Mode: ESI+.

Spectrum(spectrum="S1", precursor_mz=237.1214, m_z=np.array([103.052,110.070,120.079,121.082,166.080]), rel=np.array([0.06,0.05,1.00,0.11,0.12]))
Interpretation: Best ion formula, uncertain: C12H17N2O3+. This scan alone may not settle the call. Observed at 62 s.
Ranked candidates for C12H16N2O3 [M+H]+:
- 2-(ethylcarbamoylamino)-3-phenylpropanoic acid, CCNC(=O)NC(Cc1ccccc1)C(=O)O (9%)
- Ala-phe, CC(N)C(=O)NC(Cc1ccccc1)C(=O)O (7%)
- beta-Ala-Phe, NCCC(=O)NC(Cc1ccccc1)C(=O)O (3%)
- something else (81%)

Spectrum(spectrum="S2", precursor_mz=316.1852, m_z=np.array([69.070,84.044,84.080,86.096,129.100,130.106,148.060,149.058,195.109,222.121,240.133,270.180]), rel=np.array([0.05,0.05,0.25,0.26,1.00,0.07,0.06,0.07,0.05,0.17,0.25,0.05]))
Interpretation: Best ion formula, uncertain: C14H26N3O5+. This spectrum alone may not be enough to confirm it. Observed at 88 s.

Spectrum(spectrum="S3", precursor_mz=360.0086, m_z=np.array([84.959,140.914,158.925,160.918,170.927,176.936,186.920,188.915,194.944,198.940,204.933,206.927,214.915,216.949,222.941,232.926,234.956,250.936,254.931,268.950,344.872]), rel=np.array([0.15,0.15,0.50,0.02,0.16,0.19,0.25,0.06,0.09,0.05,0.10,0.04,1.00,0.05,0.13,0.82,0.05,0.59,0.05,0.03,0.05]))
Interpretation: Likely inorganic or metal-containing ion. Observed at 13 s.

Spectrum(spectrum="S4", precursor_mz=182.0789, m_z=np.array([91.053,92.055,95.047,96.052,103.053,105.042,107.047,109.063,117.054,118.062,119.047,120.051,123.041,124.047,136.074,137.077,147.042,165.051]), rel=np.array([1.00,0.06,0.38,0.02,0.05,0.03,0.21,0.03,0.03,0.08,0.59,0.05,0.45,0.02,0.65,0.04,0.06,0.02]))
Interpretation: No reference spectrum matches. Tentative formulas, best first: C7H13NNaO3+ 0.13. Precursor loses C2H5NO2 to 107.047. Observed at 21 s.

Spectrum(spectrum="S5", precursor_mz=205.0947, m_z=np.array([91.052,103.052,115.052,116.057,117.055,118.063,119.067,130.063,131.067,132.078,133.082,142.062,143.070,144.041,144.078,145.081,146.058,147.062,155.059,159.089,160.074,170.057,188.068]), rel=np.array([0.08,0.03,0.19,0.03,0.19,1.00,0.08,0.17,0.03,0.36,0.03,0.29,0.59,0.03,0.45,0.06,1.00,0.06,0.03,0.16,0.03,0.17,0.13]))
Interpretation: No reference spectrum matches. No confident formula. Precursor loses NH3 to 188.068, H2O + NH3 to 170.057, CH2O2 to 159.089, C2H5NO2 to 130.063. Observed at 59 s.

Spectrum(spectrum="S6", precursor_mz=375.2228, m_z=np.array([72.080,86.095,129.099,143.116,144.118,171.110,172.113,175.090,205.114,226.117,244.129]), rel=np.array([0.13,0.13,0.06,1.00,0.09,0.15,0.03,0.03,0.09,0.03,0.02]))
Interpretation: Best ion formula, uncertain: C16H31N4O6+. This spectrum alone may not be enough to confirm it. Much of the strong signal is not assigned to this ion. Observed at 81 s.

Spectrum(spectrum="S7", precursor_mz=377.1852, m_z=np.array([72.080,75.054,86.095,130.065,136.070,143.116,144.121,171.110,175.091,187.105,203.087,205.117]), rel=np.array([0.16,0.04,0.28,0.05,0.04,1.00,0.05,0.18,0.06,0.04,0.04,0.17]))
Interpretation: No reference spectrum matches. No confident formula. Low-mass fragments fit 130.065 C9H8N+, 86.095 C5H12N+, 72.080 C4H10N+. Commonly read as 86.095 (leucine or isoleucine immonium), though other structures fit. Observed at 81 s.

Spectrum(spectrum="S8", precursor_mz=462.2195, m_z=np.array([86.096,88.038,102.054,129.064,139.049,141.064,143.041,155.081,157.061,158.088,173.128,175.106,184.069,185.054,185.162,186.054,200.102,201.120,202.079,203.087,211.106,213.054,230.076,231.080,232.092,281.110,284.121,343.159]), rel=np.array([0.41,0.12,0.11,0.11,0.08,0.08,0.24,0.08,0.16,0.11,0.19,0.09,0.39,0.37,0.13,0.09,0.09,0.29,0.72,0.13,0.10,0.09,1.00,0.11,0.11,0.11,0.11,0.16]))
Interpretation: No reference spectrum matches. No confident formula. Low-mass fragments fit 102.054 C4H8NO2+, 88.038 C3H6NO2+, 86.096 C5H12N+. Commonly read as 86.096 (leucine or isoleucine immonium), though other structures fit. Observed at 34 s.

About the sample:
Source: Mus musculus
MS platform: impact
Method: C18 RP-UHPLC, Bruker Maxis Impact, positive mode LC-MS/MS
Tags: GNPS, Metabolomics, mus musculus
